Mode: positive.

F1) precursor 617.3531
[mass_to_charge:70.065, ab:183, label:C4H8N+; mass_to_charge:72.081, ab:281, label:C4H10N+; mass_to_charge:74.060, ab:67, label:C3H8NO+; mass_to_charge:84.045, ab:59, label:C4H6NO+; mass_to_charge:84.081, ab:67, label:C5H10N+; mass_to_charge:86.097, ab:1000, label:C5H12N+; mass_to_charge:87.100, ab:54; mass_to_charge:102.055, ab:52, label:C4H8NO2+; mass_to_charge:110.072, ab:47, label:C5H8N3+; mass_to_charge:120.081, ab:64, label:C8H10N+; mass_to_charge:129.103, ab:63, label:C6H13N2O+; mass_to_charge:136.076, ab:49, label:C8H10NO+; mass_to_charge:143.118, ab:148, label:C7H15N2O+; mass_to_charge:157.134, ab:74, label:C8H17N2O+; mass_to_charge:159.113, ab:55, label:C7H15N2O2+; mass_to_charge:171.113, ab:150, label:C8H15N2O2+; mass_to_charge:173.129, ab:39; mass_to_charge:185.129, ab:78, label:C9H17N2O2+; mass_to_charge:185.165, ab:81, label:C10H21N2O+; mass_to_charge:187.108, ab:39; mass_to_charge:187.145, ab:58, label:C9H19N2O2+; mass_to_charge:199.181, ab:41, label:C11H23N2O+; mass_to_charge:201.124, ab:83, label:C9H17N2O3+; mass_to_charge:213.160, ab:43, label:C11H21N2O2+; mass_to_charge:215.139, ab:52, label:C10H19N2O3+; mass_to_charge:235.093, ab:39; mass_to_charge:284.197, ab:165, label:C14H26N3O3+; mass_to_charge:316.150, ab:46, label:C13H22N3O6+]
Interpretation: Tentative composition C27H49N6O10+. (p = 0.69). RT = 135 s

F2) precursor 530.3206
[mass_to_charge:70.065, ab:146, label:C4H8N+; mass_to_charge:72.081, ab:317, label:C4H10N+; mass_to_charge:84.045, ab:28; mass_to_charge:84.081, ab:41, label:C5H10N+; mass_to_charge:86.097, ab:1000, label:C5H12N+; mass_to_charge:87.100, ab:48; mass_to_charge:110.071, ab:29; mass_to_charge:120.081, ab:44, label:C8H10N+; mass_to_charge:129.103, ab:29; mass_to_charge:132.102, ab:104, label:C6H14NO2+; mass_to_charge:141.066, ab:28; mass_to_charge:143.118, ab:42, label:C7H15N2O+; mass_to_charge:159.077, ab:188, label:C6H11N2O3+; mass_to_charge:171.113, ab:37; mass_to_charge:173.129, ab:25; mass_to_charge:185.165, ab:318, label:C10H21N2O+; mass_to_charge:186.169, ab:38; mass_to_charge:187.072, ab:179, label:C7H11N2O4+; mass_to_charge:187.108, ab:24; mass_to_charge:199.181, ab:25; mass_to_charge:201.124, ab:37; mass_to_charge:203.140, ab:33; mass_to_charge:213.160, ab:137, label:C11H21N2O2+; mass_to_charge:215.103, ab:28; mass_to_charge:300.156, ab:42, label:C13H22N3O5+; mass_to_charge:318.166, ab:32; mass_to_charge:328.187, ab:117, label:C15H26N3O5+; mass_to_charge:399.224, ab:37]
Interpretation: C24H44N5O8+; most likely C24H43N5O8 as [M+H]+. No structure assigned. (p = 0.76). RT = 142 s

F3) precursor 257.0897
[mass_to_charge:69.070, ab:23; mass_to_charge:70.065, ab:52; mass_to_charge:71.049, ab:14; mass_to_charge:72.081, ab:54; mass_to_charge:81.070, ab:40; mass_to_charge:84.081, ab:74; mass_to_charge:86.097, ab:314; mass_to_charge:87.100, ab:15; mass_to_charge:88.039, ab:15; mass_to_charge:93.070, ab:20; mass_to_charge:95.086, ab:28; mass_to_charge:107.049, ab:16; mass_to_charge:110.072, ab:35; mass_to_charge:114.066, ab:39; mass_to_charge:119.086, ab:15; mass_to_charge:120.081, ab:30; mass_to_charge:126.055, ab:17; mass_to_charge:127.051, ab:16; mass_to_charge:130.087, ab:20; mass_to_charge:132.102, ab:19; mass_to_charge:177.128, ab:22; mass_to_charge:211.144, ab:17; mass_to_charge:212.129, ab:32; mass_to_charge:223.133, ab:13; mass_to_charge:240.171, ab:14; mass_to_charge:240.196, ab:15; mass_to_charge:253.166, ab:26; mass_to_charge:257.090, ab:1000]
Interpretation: Composition C12H14N2NaO3+; not identified further. This ion alone may not settle the call. RT = 144 s

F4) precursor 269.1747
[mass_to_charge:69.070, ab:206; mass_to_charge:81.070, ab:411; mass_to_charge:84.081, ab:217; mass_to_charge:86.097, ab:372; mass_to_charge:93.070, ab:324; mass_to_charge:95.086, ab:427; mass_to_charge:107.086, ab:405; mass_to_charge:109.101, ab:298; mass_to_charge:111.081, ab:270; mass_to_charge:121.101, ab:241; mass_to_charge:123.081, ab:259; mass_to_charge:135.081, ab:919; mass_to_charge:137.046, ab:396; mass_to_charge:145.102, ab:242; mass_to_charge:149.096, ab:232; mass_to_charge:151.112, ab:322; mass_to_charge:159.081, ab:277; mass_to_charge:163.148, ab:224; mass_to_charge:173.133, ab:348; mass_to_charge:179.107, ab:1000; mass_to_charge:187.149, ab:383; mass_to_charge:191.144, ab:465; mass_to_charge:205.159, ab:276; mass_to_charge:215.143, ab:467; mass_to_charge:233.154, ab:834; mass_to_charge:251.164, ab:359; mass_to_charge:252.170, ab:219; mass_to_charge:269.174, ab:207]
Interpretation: Neutral losses: H2O to 251.164, 2 H2O to 233.154, 3 H2O to 215.143, CH2O2 + H2O to 205.159. Low-mass fragments fit 163.148 C12H19+, 151.112 C10H15O+, 149.096 C10H13O+, 135.081 C9H11O+, 123.081 C8H11O+, 121.101 C9H13+, 111.081 C7H11O+, 109.101 C8H13+, 107.086 C8H11+, 95.086 C7H11+, 93.070 C7H9+, 86.097 C5H12N+, 84.081 C5H10N+, 81.070 C6H9+, 69.070 C5H9+. Commonly read as 86.097 (leucine or isoleucine immonium), 84.081 (lysine or pipecolate immonium), though other structures fit. RT = 145 s

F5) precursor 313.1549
[mass_to_charge:70.065, ab:63, label:C4H8N+; mass_to_charge:72.081, ab:47, label:C4H10N+; mass_to_charge:84.081, ab:57, label:C5H10N+; mass_to_charge:86.097, ab:160, label:C5H12N+; mass_to_charge:110.072, ab:32; mass_to_charge:120.081, ab:1000, label:C8H10N+; mass_to_charge:121.084, ab:92; mass_to_charge:130.087, ab:23; mass_to_charge:142.123, ab:65, label:C8H16NO+; mass_to_charge:166.087, ab:73, label:C9H12NO2+; mass_to_charge:245.047, ab:121; mass_to_charge:313.156, ab:29, label:C18H21N2O3+ precursor]
Interpretation: Likely Phe-Phe, NC(Cc1ccccc1)C(=O)NC(Cc1ccccc1)C(=O)O or a close isomer (C18H20N2O3, [M+H]+). Class: Carboxylic acids and derivatives. (p = 0.89). RT = 146 s.
Ranked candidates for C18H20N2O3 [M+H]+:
Phe-Phe, NC(Cc1ccccc1)C(=O)NC(Cc1ccccc1)C(=O)O 0.89
other 0.11

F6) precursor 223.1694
[mass_to_charge:67.055, ab:106, label:C5H7+; mass_to_charge:69.070, ab:42, label:C5H9+; mass_to_charge:72.937, ab:112; mass_to_charge:81.070, ab:464, label:C6H9+; mass_to_charge:83.086, ab:42, label:C6H11+; mass_to_charge:90.948, ab:42; mass_to_charge:93.070, ab:86, label:C7H9+; mass_to_charge:95.086, ab:1000, label:C7H11+; mass_to_charge:96.089, ab:75; mass_to_charge:99.081, ab:35; mass_to_charge:107.086, ab:318, label:C8H11+; mass_to_charge:109.101, ab:340, label:C8H13+; mass_to_charge:113.964, ab:268; mass_to_charge:119.086, ab:35; mass_to_charge:121.101, ab:104, label:C9H13+; mass_to_charge:123.117, ab:302, label:C9H15+; mass_to_charge:131.975, ab:93; mass_to_charge:141.959, ab:297; mass_to_charge:155.975, ab:39; mass_to_charge:159.969, ab:333; mass_to_charge:161.133, ab:51, label:C12H17+ (loss of C2H6O2); mass_to_charge:163.148, ab:248, label:C12H19+ (loss of C2H4O2); mass_to_charge:164.152, ab:41; mass_to_charge:177.164, ab:47, label:C13H21+ (loss of CH2O2); mass_to_charge:182.986, ab:64; mass_to_charge:187.149, ab:65, label:C14H19+ (loss of 2 H2O); mass_to_charge:205.159, ab:84, label:C14H21O+ (loss of H2O); mass_to_charge:223.169, ab:247, label:C14H23O2+ precursor]
Interpretation: C14H23O2+; most likely C14H22O2 as [M+H]+. No structure assigned. (p = 0.81). RT = 150 s

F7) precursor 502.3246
[mass_to_charge:70.065, ab:369, label:C4H8N+; mass_to_charge:72.081, ab:272, label:C4H10N+; mass_to_charge:74.060, ab:74, label:C3H8NO+; mass_to_charge:84.045, ab:59, label:C4H6NO+; mass_to_charge:84.081, ab:97, label:C5H10N+; mass_to_charge:86.097, ab:1000, label:C5H12N+; mass_to_charge:87.100, ab:41; mass_to_charge:101.071, ab:38; mass_to_charge:102.055, ab:45, label:C4H8NO2+; mass_to_charge:104.053, ab:46; mass_to_charge:110.072, ab:67, label:C5H8N3+; mass_to_charge:120.081, ab:172, label:C8H10N+; mass_to_charge:129.103, ab:93, label:C6H13N2O+; mass_to_charge:132.102, ab:41, label:C6H14NO2+; mass_to_charge:136.076, ab:57, label:C8H10NO+; mass_to_charge:143.118, ab:192, label:C7H15N2O+; mass_to_charge:159.092, ab:49, label:C10H11N2+; mass_to_charge:171.113, ab:137, label:C8H15N2O2+; mass_to_charge:173.129, ab:99, label:C8H17N2O2+; mass_to_charge:183.150, ab:70, label:C10H19N2O+; mass_to_charge:187.108, ab:97, label:C8H15N2O3+; mass_to_charge:187.145, ab:95, label:C9H19N2O2+; mass_to_charge:188.071, ab:62, label:C11H10NO2+; mass_to_charge:201.124, ab:115, label:C9H17N2O3+; mass_to_charge:205.098, ab:53, label:C11H13N2O2+; mass_to_charge:215.139, ab:90, label:C10H19N2O3+; mass_to_charge:219.134, ab:62, label:C9H19N2O4+; mass_to_charge:242.150, ab:42, label:C11H20N3O3+]
Interpretation: Tentative composition C23H44N5O7+. (p = 0.69). RT = 154 s

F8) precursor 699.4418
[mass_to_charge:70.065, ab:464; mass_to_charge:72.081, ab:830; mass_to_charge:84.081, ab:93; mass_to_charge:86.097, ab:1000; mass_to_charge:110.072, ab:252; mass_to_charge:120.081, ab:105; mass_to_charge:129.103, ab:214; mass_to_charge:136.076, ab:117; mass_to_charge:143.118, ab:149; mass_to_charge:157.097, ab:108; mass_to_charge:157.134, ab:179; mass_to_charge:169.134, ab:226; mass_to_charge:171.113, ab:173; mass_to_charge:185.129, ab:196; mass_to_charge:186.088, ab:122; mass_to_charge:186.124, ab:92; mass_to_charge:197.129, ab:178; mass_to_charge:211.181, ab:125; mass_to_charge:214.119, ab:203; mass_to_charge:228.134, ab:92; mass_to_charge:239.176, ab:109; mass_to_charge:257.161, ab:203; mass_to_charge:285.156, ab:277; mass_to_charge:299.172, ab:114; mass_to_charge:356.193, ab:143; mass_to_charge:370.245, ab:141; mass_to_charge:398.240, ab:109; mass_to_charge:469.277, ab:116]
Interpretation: Low-mass fragments fit 171.113 C8H15N2O2+, 169.134 C9H17N2O+, 157.134 C8H17N2O+, 157.097 C7H13N2O2+, 143.118 C7H15N2O+, 136.076 C8H10NO+, 129.103 C6H13N2O+, 120.081 C8H10N+, 110.072 C5H8N3+, 86.097 C5H12N+, 84.081 C5H10N+, 72.081 C4H10N+, 70.065 C4H8N+. Commonly read as 110.072 (histidine immonium), 86.097 (leucine or isoleucine immonium), 70.065 (proline immonium), though other structures fit. RT = 156 s

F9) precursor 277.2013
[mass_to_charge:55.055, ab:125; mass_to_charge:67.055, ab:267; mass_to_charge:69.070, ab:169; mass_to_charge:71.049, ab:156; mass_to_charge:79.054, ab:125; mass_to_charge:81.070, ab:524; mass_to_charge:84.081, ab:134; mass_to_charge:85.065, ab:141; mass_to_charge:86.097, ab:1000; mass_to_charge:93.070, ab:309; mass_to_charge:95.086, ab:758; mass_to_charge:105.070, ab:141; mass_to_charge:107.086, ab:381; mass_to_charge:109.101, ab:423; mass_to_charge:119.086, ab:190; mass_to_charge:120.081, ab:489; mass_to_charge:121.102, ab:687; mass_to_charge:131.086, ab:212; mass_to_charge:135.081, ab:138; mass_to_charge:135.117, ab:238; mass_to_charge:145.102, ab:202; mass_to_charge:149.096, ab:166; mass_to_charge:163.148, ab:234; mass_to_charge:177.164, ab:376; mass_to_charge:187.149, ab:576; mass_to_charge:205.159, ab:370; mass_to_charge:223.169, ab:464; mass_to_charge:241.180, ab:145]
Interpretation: Neutral losses: 2 H2O to 241.180, 3 H2O to 223.169. Low-mass fragments fit 120.081 C8H10N+, 86.097 C5H12N+, 85.065 C5H9O+, 84.081 C5H10N+, 71.049 C4H7O+, 69.070 C5H9+, 67.055 C5H7+, 55.055 C4H7+. Commonly read as 120.081 (phenylalanine immonium), 86.097 (leucine or isoleucine immonium), though other structures fit. RT = 163 s

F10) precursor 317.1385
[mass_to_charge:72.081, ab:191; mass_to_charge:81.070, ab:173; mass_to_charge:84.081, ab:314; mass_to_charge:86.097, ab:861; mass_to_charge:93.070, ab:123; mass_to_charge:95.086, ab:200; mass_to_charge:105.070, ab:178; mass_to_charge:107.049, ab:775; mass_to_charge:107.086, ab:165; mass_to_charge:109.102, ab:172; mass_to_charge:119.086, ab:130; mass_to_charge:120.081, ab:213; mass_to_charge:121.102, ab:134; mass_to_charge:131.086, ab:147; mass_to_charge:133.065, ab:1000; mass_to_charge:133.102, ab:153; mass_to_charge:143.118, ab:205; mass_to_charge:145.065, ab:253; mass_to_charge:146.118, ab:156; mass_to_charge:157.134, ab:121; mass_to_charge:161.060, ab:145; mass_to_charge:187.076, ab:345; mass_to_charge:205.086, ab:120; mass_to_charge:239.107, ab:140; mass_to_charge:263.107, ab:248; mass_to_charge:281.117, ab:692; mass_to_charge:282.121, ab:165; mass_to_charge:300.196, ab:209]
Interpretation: Neutral losses: 2 H2O to 281.117, 3 H2O to 263.107. Low-mass fragments fit 157.134 C8H17N2O+, 146.118 C7H16NO2+, 143.118 C7H15N2O+, 133.102 C10H13+, 131.086 C10H11+, 121.102 C9H13+, 120.081 C8H10N+, 119.086 C9H11+, 109.102 C8H13+, 107.086 C8H11+, 107.049 C7H7O+, 105.070 C8H9+, 95.086 C7H11+, 93.070 C7H9+, 86.097 C5H12N+, 84.081 C5H10N+, 81.070 C6H9+, 72.081 C4H10N+. Commonly read as 120.081 (phenylalanine immonium), 86.097 (leucine or isoleucine immonium), 84.081 (lysine or pipecolate immonium), though other structures fit. RT = 165 s

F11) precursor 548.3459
[mass_to_charge:55.055, ab:41, label:C4H7+; mass_to_charge:70.065, ab:225, label:C4H8N+; mass_to_charge:72.081, ab:829, label:C4H10N+; mass_to_charge:73.084, ab:39; mass_to_charge:84.045, ab:48, label:C4H6NO+; mass_to_charge:84.081, ab:75, label:C5H10N+; mass_to_charge:86.097, ab:926, label:C5H12N+; mass_to_charge:102.055, ab:39; mass_to_charge:104.053, ab:41; mass_to_charge:110.072, ab:94, label:C5H8N3+; mass_to_charge:120.081, ab:753, label:C8H10N+; mass_to_charge:121.084, ab:59; mass_to_charge:129.103, ab:51, label:C6H13N2O+; mass_to_charge:136.076, ab:78, label:C8H10NO+; mass_to_charge:143.118, ab:39; mass_to_charge:156.077, ab:42, label:C6H10N3O2+; mass_to_charge:159.092, ab:93, label:C10H11N2+; mass_to_charge:185.165, ab:681, label:C10H21N2O+; mass_to_charge:186.169, ab:71; mass_to_charge:213.160, ab:1000, label:C11H21N2O2+; mass_to_charge:214.164, ab:116; mass_to_charge:219.149, ab:231, label:C13H19N2O+; mass_to_charge:237.124, ab:228, label:C12H17N2O3+; mass_to_charge:247.144, ab:181, label:C14H19N2O2+; mass_to_charge:267.207, ab:51, label:C15H27N2O2+; mass_to_charge:312.228, ab:192, label:C16H30N3O3+; mass_to_charge:336.192, ab:58, label:C17H26N3O4+; mass_to_charge:343.165, ab:67, label:C19H23N2O4+]
Interpretation: C28H46N5O6+; most likely C28H45N5O6 as [M+H]+. No structure assigned. (p = 0.86). RT = 166 s

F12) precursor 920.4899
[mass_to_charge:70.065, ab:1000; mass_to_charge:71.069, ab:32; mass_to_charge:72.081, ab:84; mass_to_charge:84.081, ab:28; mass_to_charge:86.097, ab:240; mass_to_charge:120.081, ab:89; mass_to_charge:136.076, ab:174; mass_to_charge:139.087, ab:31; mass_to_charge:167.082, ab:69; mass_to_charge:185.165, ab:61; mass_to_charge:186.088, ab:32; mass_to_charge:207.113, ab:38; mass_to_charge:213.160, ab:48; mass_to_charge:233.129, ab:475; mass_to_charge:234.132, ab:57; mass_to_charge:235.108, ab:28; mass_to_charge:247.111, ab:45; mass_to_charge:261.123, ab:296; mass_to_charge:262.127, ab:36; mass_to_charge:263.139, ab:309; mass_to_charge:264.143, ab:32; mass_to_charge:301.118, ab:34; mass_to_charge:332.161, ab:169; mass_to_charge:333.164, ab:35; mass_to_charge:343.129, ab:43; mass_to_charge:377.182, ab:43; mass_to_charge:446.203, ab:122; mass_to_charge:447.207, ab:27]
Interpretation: Low-mass fragments fit 167.082 C8H11N2O2+, 136.076 C8H10NO+, 120.081 C8H10N+, 86.097 C5H12N+, 72.081 C4H10N+, 70.065 C4H8N+. Commonly read as 136.076 (tyrosine immonium), 86.097 (leucine or isoleucine immonium), 70.065 (proline immonium), though other structures fit. RT = 171 s

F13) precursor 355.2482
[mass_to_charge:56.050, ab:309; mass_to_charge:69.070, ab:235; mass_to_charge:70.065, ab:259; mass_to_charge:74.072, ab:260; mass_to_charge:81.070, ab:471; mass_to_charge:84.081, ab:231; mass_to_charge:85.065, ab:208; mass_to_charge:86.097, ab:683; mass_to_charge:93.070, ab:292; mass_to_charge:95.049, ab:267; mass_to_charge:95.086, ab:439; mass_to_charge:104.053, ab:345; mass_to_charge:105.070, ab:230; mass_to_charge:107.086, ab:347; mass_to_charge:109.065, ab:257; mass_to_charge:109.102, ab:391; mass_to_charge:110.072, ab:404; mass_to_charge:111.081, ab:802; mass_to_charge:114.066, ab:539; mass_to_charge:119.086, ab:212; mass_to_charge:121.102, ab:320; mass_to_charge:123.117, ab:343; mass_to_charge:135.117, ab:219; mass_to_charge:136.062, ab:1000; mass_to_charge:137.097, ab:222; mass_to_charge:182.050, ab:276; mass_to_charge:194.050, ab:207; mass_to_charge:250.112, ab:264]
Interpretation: Low-mass fragments fit 137.097 C9H13O+, 136.062 C5H6N5+, 135.117 C10H15+, 123.117 C9H15+, 121.102 C9H13+, 119.086 C9H11+, 114.066 C4H8N3O+, 111.081 C7H11O+, 110.072 C5H8N3+, 109.102 C8H13+, 109.065 C7H9O+, 107.086 C8H11+, 105.070 C8H9+, 95.086 C7H11+, 95.049 C6H7O+, 93.070 C7H9+, 86.097 C5H12N+, 85.065 C5H9O+, 84.081 C5H10N+, 81.070 C6H9+, 74.072 C2H8N3+, 70.065 C4H8N+, 69.070 C5H9+, 56.050 C3H6N+. Commonly read as 136.062 (protonated adenine), 110.072 (histidine immonium), 86.097 (leucine or isoleucine immonium), though other structures fit. RT = 175 s

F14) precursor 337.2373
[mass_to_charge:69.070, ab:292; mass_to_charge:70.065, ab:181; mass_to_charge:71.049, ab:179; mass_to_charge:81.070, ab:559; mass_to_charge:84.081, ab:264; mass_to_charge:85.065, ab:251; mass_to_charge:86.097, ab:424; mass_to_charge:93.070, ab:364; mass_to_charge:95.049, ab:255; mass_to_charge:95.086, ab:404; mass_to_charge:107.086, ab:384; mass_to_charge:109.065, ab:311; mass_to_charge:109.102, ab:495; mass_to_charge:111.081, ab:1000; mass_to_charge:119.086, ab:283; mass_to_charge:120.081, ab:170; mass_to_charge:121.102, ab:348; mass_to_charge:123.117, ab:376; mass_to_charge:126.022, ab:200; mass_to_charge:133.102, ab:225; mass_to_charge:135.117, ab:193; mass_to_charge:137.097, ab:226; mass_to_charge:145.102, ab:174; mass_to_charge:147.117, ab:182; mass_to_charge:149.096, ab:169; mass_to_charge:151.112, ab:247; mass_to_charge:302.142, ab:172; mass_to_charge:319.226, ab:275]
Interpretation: Neutral losses: H2O to 319.226. Low-mass fragments fit 151.112 C10H15O+, 149.096 C10H13O+, 147.117 C11H15+, 145.102 C11H13+, 137.097 C9H13O+, 135.117 C10H15+, 133.102 C10H13+, 123.117 C9H15+, 121.102 C9H13+, 120.081 C8H10N+, 119.086 C9H11+, 111.081 C7H11O+, 109.102 C8H13+, 109.065 C7H9O+, 107.086 C8H11+, 95.086 C7H11+, 95.049 C6H7O+, 93.070 C7H9+, 86.097 C5H12N+, 85.065 C5H9O+, 84.081 C5H10N+, 81.070 C6H9+, 71.049 C4H7O+, 70.065 C4H8N+, 69.070 C5H9+. Commonly read as 120.081 (phenylalanine immonium), 86.097 (leucine or isoleucine immonium), 84.081 (lysine or pipecolate immonium), though other structures fit. RT = 177 s

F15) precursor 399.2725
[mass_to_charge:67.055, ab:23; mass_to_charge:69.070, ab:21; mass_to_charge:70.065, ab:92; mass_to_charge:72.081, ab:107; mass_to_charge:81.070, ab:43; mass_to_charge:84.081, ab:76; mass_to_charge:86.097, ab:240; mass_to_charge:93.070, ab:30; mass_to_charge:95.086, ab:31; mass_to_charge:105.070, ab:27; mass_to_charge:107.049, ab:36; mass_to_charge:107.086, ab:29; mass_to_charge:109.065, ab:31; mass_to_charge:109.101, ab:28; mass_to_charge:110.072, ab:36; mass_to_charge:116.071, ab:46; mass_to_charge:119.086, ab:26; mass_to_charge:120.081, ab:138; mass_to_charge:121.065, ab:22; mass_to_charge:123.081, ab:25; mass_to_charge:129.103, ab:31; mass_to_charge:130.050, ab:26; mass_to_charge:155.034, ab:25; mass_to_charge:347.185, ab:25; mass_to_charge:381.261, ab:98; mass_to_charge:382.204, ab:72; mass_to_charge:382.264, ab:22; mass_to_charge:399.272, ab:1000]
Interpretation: Low-mass fragments fit 155.034 C7H7O4+, 130.050 C5H8NO3+, 129.103 C6H13N2O+, 123.081 C8H11O+, 121.065 C8H9O+, 120.081 C8H10N+, 119.086 C9H11+, 116.071 C5H10NO2+, 110.072 C5H8N3+, 109.101 C8H13+, 109.065 C7H9O+, 107.086 C8H11+, 107.049 C7H7O+, 105.070 C8H9+, 95.086 C7H11+, 93.070 C7H9+, 86.097 C5H12N+, 84.081 C5H10N+, 81.070 C6H9+, 72.081 C4H10N+, 70.065 C4H8N+, 69.070 C5H9+, 67.055 C5H7+. Commonly read as 120.081 (phenylalanine immonium), 86.097 (leucine or isoleucine immonium), 84.081 (lysine or pipecolate immonium), though other structures fit. Ranked ion formulas (unconfirmed): C18H35N6O4+, score 0.46. RT = 179 s

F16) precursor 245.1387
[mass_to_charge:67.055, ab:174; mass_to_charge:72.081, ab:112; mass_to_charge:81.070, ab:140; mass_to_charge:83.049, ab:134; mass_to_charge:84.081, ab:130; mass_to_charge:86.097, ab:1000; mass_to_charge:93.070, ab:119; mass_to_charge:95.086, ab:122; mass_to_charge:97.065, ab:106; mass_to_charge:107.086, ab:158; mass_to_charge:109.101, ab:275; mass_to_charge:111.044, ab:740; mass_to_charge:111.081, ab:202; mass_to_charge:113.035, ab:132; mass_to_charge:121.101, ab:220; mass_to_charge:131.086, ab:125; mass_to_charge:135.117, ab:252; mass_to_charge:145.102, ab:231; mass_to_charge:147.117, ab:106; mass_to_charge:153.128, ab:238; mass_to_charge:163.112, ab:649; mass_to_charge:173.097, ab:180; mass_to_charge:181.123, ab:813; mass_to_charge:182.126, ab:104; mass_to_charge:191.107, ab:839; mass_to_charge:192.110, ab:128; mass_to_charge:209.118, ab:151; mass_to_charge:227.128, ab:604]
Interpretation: Neutral losses: H2O to 227.128, 2 H2O to 209.118, 3 H2O to 191.107, CH2O2 + H2O to 181.123. Low-mass fragments fit 153.128 C10H17O+, 135.117 C10H15+, 121.101 C9H13+, 111.081 C7H11O+, 111.044 C6H7O2+, 109.101 C8H13+, 107.086 C8H11+, 97.065 C6H9O+, 95.086 C7H11+, 93.070 C7H9+, 86.097 C5H12N+, 84.081 C5H10N+, 83.049 C5H7O+, 81.070 C6H9+, 72.081 C4H10N+, 67.055 C5H7+. Commonly read as 86.097 (leucine or isoleucine immonium), though other structures fit. RT = 179 s

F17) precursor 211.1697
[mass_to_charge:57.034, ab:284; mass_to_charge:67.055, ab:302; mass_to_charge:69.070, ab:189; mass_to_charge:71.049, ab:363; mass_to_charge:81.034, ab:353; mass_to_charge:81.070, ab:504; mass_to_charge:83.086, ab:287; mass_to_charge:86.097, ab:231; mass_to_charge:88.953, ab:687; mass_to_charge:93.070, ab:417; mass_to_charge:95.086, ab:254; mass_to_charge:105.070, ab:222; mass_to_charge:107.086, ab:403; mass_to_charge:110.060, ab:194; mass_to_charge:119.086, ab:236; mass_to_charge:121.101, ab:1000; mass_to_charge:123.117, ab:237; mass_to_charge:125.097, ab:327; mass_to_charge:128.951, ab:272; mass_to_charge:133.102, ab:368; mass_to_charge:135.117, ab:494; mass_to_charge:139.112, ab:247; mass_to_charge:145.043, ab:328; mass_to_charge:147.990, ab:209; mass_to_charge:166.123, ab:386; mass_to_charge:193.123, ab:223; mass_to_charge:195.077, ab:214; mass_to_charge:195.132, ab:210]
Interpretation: Low-mass fragments fit 166.123 C10H16NO+, 139.112 C9H15O+, 135.117 C10H15+, 125.097 C8H13O+, 123.117 C9H15+, 121.101 C9H13+, 107.086 C8H11+, 95.086 C7H11+, 93.070 C7H9+, 83.086 C6H11+, 81.070 C6H9+, 81.034 C5H5O+, 71.049 C4H7O+, 69.070 C5H9+, 67.055 C5H7+, 57.034 C3H5O+. RT = 182 s

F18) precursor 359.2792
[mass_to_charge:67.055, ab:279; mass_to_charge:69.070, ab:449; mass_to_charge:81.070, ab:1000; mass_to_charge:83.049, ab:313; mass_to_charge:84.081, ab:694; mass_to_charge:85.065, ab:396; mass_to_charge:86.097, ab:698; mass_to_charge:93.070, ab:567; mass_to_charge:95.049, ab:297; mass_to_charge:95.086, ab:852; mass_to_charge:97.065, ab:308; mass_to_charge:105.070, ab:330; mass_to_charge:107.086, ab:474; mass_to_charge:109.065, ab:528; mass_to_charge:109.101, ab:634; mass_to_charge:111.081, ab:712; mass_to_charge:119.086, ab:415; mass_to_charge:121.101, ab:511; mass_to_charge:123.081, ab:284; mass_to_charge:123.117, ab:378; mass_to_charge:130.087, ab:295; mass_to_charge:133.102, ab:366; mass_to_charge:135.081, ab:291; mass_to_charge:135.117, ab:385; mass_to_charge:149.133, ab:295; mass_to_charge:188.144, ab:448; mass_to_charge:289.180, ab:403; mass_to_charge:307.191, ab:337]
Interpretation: Low-mass fragments fit 149.133 C11H17+, 135.117 C10H15+, 135.081 C9H11O+, 133.102 C10H13+, 130.087 C6H12NO2+, 123.117 C9H15+, 123.081 C8H11O+, 121.101 C9H13+, 119.086 C9H11+, 111.081 C7H11O+, 109.101 C8H13+, 109.065 C7H9O+, 107.086 C8H11+, 105.070 C8H9+, 97.065 C6H9O+, 95.086 C7H11+, 95.049 C6H7O+, 93.070 C7H9+, 86.097 C5H12N+, 85.065 C5H9O+, 84.081 C5H10N+, 83.049 C5H7O+, 81.070 C6H9+, 69.070 C5H9+, 67.055 C5H7+. Commonly read as 86.097 (leucine or isoleucine immonium), 84.081 (lysine or pipecolate immonium), though other structures fit. RT = 183 s

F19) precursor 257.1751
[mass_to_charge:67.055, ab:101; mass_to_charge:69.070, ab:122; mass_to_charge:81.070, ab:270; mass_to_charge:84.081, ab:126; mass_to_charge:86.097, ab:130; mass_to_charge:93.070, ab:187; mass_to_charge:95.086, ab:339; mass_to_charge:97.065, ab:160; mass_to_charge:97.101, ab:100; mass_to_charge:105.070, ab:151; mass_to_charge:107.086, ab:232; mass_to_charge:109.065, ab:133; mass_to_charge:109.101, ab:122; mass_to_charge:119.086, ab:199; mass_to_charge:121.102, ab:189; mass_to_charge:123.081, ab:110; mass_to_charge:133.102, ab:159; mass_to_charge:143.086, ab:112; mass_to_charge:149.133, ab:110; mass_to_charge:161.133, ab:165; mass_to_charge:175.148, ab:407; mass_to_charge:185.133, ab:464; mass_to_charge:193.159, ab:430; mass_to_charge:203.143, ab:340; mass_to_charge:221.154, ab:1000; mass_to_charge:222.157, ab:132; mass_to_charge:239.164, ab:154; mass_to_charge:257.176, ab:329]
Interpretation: Neutral losses: H2O to 239.164, 2 H2O to 221.154, 3 H2O to 203.143, CH2O2 + H2O to 193.159. Low-mass fragments fit 149.133 C11H17+, 123.081 C8H11O+, 121.102 C9H13+, 109.101 C8H13+, 109.065 C7H9O+, 107.086 C8H11+, 97.101 C7H13+, 97.065 C6H9O+, 95.086 C7H11+, 93.070 C7H9+, 86.097 C5H12N+, 84.081 C5H10N+, 81.070 C6H9+, 69.070 C5H9+, 67.055 C5H7+. RT = 194 s

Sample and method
Source: Mus musculus
Mass spectrometer: Q Exactive
Preparation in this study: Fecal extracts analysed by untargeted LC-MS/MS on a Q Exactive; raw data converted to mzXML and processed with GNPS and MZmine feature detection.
Run details: material: feces
Study: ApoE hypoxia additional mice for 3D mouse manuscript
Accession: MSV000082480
